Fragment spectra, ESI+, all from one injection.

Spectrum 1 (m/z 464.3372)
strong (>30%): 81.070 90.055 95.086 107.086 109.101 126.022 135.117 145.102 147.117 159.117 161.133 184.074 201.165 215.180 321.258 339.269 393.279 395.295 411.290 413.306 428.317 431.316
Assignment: Precursor loses 2 H2O to 428.317. Small ions: 161.133 C12H17+, 159.117 C12H15+, 147.117 C11H15+, 145.102 C11H13+, 135.117 C10H15+, 109.101 C8H13+, 107.086 C8H11+, 95.086 C7H11+, 90.055 C3H8NO2+, 81.070 C6H9+. Formula: undetermined. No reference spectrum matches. Retention 4.6 min.

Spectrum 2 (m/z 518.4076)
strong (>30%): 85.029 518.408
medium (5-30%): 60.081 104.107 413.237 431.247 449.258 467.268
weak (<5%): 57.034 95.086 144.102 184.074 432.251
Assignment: Small ions: 104.107 C5H14NO+, 85.029 C4H5O2+, 60.081 C3H10N+. Often a marker: 85.029 (the acylcarnitine marker); isomers are possible. Formula candidates: C28H56NO7+ (score 0.10, explains 59%). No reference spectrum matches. Retention 4.6 min.

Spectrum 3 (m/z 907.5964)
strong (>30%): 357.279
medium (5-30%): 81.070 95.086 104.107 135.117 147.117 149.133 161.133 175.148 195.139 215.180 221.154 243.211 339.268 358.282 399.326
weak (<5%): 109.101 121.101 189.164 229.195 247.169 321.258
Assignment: Small ions: 161.133 C12H17+, 149.133 C11H17+, 147.117 C11H15+, 135.117 C10H15+, 104.107 C5H14NO+, 95.086 C7H11+, 81.070 C6H9+. Formula: undetermined. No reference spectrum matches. Retention 4.9 min.

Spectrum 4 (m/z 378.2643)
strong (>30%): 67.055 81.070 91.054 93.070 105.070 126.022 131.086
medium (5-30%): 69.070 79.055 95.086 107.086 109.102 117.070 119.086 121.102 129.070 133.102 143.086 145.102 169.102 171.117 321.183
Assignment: Ion C22H36NO4+, likely [M+NH4]+ of C22H32O4; structure open. Retention 5.0 min.
Structure candidates for C22H32O4 [M+NH4]+, most likely first: Iloprost, CC#CCC(C)C(O)C=CC1C(O)CC2CC(=CCCCC(=O)O)CC21 46%; other 54%
Peak assignments: 67.055 C5H7+; 69.070 C5H9+; 79.055 C6H7+; 81.070 C6H9+; 91.054 C7H7+; 93.070 C7H9+; 95.086 C7H11+; 105.070 C8H9+; 107.086 C8H11+; 109.102 C8H13+; 117.070 C9H9+; 119.086 C9H11+; 121.102 C9H13+; 129.070 C10H9+; 131.086 C10H11+; 133.102 C10H13+; 143.086 C11H11+; 145.102 C11H13+; 169.102 C13H13+; 171.117 C13H15+

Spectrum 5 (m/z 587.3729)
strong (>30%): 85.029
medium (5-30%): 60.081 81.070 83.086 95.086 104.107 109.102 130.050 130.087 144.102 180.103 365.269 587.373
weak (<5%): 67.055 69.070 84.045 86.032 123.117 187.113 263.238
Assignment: Small ions: 144.102 C7H14NO2+, 130.087 C6H12NO2+, 130.050 C5H8NO3+, 109.102 C8H13+, 104.107 C5H14NO+, 95.086 C7H11+, 85.029 C4H5O2+, 83.086 C6H11+, 81.070 C6H9+, 60.081 C3H10N+. Often a marker: 85.029 (the acylcarnitine marker); isomers are possible. Formula: undetermined. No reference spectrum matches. Retention 5.0 min.

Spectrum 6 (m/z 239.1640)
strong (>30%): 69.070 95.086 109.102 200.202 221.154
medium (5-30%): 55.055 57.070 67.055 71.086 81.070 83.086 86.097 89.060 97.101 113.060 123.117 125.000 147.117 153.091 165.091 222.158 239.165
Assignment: Precursor loses H2O to 221.154. Small ions: 147.117 C11H15+, 123.117 C9H15+, 113.060 C6H9O2+, 109.102 C8H13+, 97.101 C7H13+, 95.086 C7H11+, 89.060 C4H9O2+, 86.097 C5H12N+, 83.086 C6H11+, 81.070 C6H9+, 71.086 C5H11+, 69.070 C5H9+, 67.055 C5H7+, 57.070 C4H9+, 55.055 C4H7+. Formula: undetermined. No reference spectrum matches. Retention 5.1 min.

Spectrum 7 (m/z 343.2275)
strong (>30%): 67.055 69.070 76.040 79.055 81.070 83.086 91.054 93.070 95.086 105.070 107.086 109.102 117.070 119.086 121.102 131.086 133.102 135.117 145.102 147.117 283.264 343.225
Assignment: Composition C22H31O3+; not identified further. Retention 5.3 min.
Peak assignments: 67.055 C5H7+; 69.070 C5H9+; 79.055 C6H7+; 81.070 C6H9+; 83.086 C6H11+; 91.054 C7H7+; 93.070 C7H9+; 95.086 C7H11+; 105.070 C8H9+; 107.086 C8H11+; 109.102 C8H13+; 117.070 C9H9+; 119.086 C9H11+; 121.102 C9H13+; 131.086 C10H11+; 133.102 C10H13+; 135.117 C10H15+; 145.102 C11H13+; 147.117 C11H15+; 343.225 C22H31O3+ precursor

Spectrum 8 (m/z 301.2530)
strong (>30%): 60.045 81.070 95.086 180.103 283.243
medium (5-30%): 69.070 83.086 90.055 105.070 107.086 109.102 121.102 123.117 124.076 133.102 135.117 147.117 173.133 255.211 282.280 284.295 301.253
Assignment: Composition C21H33O+; not identified further. Retention 5.3 min.
Structure candidates, most likely first: 3alpha-hydroxy-5alpha-pregnan-20-one, CC(=O)C1CCC2C3CCC4CC(O)CCC4(C)C3CCC12C as [M+H-H2O]+ 16%; 5alpha-Pregn-2-en-20-one, CC(=O)C1CCC2C3CCC4CC=CCC4(C)C3CCC12C as [M+H]+ 4%; other 80%
Peak assignments: 69.070 C5H9+; 81.070 C6H9+; 83.086 C6H11+; 95.086 C7H11+; 105.070 C8H9+; 107.086 C8H11+; 109.102 C8H13+; 121.102 C9H13+; 123.117 C9H15+; 133.102 C10H13+; 135.117 C10H15+; 147.117 C11H15+; 173.133 C13H17+; 255.211 C19H27+ (loss of C2H6O); 283.243 C21H31+ (loss of H2O); 301.253 C21H33O+ precursor

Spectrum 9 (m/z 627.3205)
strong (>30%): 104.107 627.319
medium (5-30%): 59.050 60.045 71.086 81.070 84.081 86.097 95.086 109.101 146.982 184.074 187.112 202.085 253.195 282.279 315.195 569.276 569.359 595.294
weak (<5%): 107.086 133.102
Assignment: Precursor loses CH4O to 595.294. Small ions: 133.102 C10H13+, 109.101 C8H13+, 107.086 C8H11+, 104.107 C5H14NO+, 95.086 C7H11+, 86.097 C5H12N+, 84.081 C5H10N+, 81.070 C6H9+, 71.086 C5H11+, 60.045 C2H6NO+, 59.050 C3H7O+. Often a marker: 104.107 (choline); isomers are possible. Formula: undetermined. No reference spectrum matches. Retention 5.4 min.

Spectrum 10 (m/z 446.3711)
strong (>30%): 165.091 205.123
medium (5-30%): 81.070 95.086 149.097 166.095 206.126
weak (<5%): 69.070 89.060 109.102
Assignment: Best ion formula, uncertain: C29H49O3+. What was isolated is the M+1 isotope of that ion. Retention 5.5 min.

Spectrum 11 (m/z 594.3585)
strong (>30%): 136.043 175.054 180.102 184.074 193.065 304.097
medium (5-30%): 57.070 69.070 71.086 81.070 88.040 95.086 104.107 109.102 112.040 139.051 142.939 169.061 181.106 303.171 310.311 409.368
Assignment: Small ions: 169.061 C7H9N2O3+, 139.051 C6H7N2O2+, 112.040 C5H6NO2+, 109.102 C8H13+, 104.107 C5H14NO+, 95.086 C7H11+, 88.040 C3H6NO2+, 81.070 C6H9+, 71.086 C5H11+, 69.070 C5H9+, 57.070 C4H9+. Often a marker: 104.107 (choline); isomers are possible. Formula candidates: C31H52N3O6S+ (score 0.47, explains 100%). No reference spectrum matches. Retention 5.5 min.

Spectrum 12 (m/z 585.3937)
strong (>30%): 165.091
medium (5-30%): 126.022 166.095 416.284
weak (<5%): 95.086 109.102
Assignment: Ion C31H57N2O6S+, likely [M+NH4]+ of C31H53NO6S; structure open. Retention 5.5 min.
Structure candidates for C31H53NO6S [M+NH4]+, most likely first: Cc1c(C)c2c(c(C)c1O)CCC(C)(CCCC(C)CCCC(C)CCCC(C)C(=O)NCCS(=O)(=O)O)O2 (in silico) 17%; other 83%
Peak assignments: 95.086 C7H11+; 109.102 C8H13+; 126.022 C2H8NO3S+; 165.091 C10H13O2+; 416.284 C22H42NO4S+

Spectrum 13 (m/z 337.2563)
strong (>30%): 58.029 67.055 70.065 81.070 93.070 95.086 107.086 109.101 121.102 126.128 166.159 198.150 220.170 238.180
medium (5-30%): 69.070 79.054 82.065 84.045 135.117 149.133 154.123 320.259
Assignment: Small ions: 166.159 C11H20N+, 154.123 C9H16NO+, 149.133 C11H17+, 135.117 C10H15+, 126.128 C8H16N+, 121.102 C9H13+, 109.101 C8H13+, 107.086 C8H11+, 95.086 C7H11+, 93.070 C7H9+, 84.045 C4H6NO+, 82.065 C5H8N+, 81.070 C6H9+, 79.054 C6H7+, 70.065 C4H8N+, 69.070 C5H9+, 67.055 C5H7+, 58.029 C2H4NO+. Often a marker: 84.045 (glutamate or glutamine fragment), 70.065 (proline immonium); isomers are possible. Formula: undetermined. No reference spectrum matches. Retention 5.6 min.

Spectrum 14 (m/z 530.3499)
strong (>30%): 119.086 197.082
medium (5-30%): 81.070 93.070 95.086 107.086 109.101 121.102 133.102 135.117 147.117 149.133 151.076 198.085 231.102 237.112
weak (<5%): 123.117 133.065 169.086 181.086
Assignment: Best ion formula, uncertain: C31H48NO6+. Retention 5.7 min.
Peak assignments: 81.070 C6H9+; 93.070 C7H9+; 95.086 C7H11+; 107.086 C8H11+; 109.101 C8H13+; 119.086 C9H11+; 121.102 C9H13+; 123.117 C9H15+; 133.065 C9H9O+; 133.102 C10H13+; 135.117 C10H15+; 147.117 C11H15+; 149.133 C11H17+; 151.076 C9H11O2+; 169.086 C9H13O3+; 181.086 C10H13O3+; 197.082 C10H13O4+; 231.102 C14H15O3+; 237.112 C13H17O4+

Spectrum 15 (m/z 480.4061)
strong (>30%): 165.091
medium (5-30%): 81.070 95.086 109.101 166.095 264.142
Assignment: Ion C29H54NO4+, likely [M+NH4]+ of C29H50O4; structure open. Class: Prenol lipids. Retention 5.7 min.
Peak assignments: 81.070 C6H9+; 95.086 C7H11+; 109.101 C8H13+; 165.091 C10H13O2+

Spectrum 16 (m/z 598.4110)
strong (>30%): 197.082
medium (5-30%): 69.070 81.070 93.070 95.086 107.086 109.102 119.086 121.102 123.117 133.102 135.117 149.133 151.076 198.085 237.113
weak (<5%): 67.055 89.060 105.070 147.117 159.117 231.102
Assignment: Ion C36H56NO6+, likely [M+NH4]+ of C36H52O6; structure open. Retention 5.8 min.
Peak assignments: 67.055 C5H7+; 69.070 C5H9+; 81.070 C6H9+; 93.070 C7H9+; 95.086 C7H11+; 105.070 C8H9+; 107.086 C8H11+; 109.102 C8H13+; 119.086 C9H11+; 121.102 C9H13+; 123.117 C9H15+; 133.102 C10H13+; 135.117 C10H15+; 147.117 C11H15+; 149.133 C11H17+; 151.076 C9H11O2+; 159.117 C12H15+; 197.082 C10H13O4+; 231.102 C14H15O3+; 237.113 C13H17O4+

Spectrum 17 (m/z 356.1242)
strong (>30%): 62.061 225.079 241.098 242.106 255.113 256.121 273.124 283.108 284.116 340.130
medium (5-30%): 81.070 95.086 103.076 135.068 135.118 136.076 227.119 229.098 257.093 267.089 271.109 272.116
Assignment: Formula candidates: C18H18N3O5+ (score 0.81, explains 100%). Top candidate: [M+H]+ of C18H17N3O5. Assuming C18H18N3O5+: fragment formulas: 283.108 C16H15N2O3+, 273.124 C15H17N2O3+, 271.109 C15H15N2O3+, 257.093 C14H13N2O3+, 255.113 C15H15N2O2+, 241.098 C14H13N2O2+, 229.098 C13H13N2O2+, 227.119 C14H15N2O+, 136.076 C8H10NO+, 103.076 C5H11O2+, 95.086 C7H11+, 81.070 C6H9+, 62.061 C2H8NO+. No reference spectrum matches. Retention 6.0 min.

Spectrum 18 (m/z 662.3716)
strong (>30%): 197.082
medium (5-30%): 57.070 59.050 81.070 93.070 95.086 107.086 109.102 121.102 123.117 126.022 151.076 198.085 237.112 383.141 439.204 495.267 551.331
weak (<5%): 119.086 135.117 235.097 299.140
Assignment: Best ion formula, uncertain: C36H56NO8S+. Retention 6.0 min.
Structure candidates for C36H55NO8S [M+H]+, most likely first: COc1c(O)c(C)c(CC=C(C)CCC=C(C)CCC=C(C)CCC=C(C)CCC=C(C)C(=O)NCCS(=O)(=O)O)c(O)c1OC (in silico) 11%; other 89%
Peak assignments: 57.070 C4H9+; 59.050 C3H7O+; 81.070 C6H9+; 93.070 C7H9+; 95.086 C7H11+; 107.086 C8H11+; 109.102 C8H13+; 119.086 C9H11+; 121.102 C9H13+; 123.117 C9H15+; 126.022 C2H8NO3S+; 135.117 C10H15+; 151.076 C9H11O2+; 197.082 C10H13O4+; 235.097 C13H15O4+; 237.112 C13H17O4+; 495.267 C26H41NO6S+•

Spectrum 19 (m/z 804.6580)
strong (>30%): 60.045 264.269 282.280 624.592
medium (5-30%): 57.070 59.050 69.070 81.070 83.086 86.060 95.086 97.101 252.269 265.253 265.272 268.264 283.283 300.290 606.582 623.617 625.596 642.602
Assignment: Small ions: 97.101 C7H13+, 95.086 C7H11+, 86.060 C4H8NO+, 83.086 C6H11+, 81.070 C6H9+, 69.070 C5H9+, 60.045 C2H6NO+, 59.050 C3H7O+, 57.070 C4H9+. Formula: undetermined. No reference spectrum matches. Retention 6.0 min.

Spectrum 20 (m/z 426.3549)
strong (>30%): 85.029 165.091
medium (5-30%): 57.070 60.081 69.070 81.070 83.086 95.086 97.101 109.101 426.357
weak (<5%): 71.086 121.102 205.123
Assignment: Small ions: 109.101 C8H13+, 97.101 C7H13+, 95.086 C7H11+, 85.029 C4H5O2+, 83.086 C6H11+, 81.070 C6H9+, 69.070 C5H9+, 60.081 C3H10N+, 57.070 C4H9+. Often a marker: 85.029 (the acylcarnitine marker); isomers are possible. Formula: undetermined. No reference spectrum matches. Retention 6.2 min.

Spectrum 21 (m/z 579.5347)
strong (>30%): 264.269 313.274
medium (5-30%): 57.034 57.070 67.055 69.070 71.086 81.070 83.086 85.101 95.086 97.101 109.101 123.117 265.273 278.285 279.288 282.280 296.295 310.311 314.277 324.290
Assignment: Best ion formula, uncertain: C37H71O4+. Retention 6.2 min.
Peak assignments: 57.034 C3H5O+; 57.070 C4H9+; 67.055 C5H7+; 69.070 C5H9+; 71.086 C5H11+; 81.070 C6H9+; 83.086 C6H11+; 85.101 C6H13+; 95.086 C7H11+; 97.101 C7H13+; 109.101 C8H13+; 123.117 C9H15+; 313.274 C19H37O3+

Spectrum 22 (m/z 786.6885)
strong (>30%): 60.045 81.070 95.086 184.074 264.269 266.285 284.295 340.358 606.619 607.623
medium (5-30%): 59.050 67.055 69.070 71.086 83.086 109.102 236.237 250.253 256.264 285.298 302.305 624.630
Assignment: Small ions: 109.102 C8H13+, 95.086 C7H11+, 83.086 C6H11+, 81.070 C6H9+, 71.086 C5H11+, 69.070 C5H9+, 67.055 C5H7+, 60.045 C2H6NO+, 59.050 C3H7O+. Formula: undetermined. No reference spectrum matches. Retention 6.5 min.

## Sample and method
Sample origin: Mus musculus
Acquired on: Q-Exactive
Preparation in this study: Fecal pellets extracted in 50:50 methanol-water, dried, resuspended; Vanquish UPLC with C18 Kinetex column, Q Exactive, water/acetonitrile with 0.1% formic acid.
Material: feces
Project: assorted dataset
Tags: hypoxia atherosclerosis sleep apnea
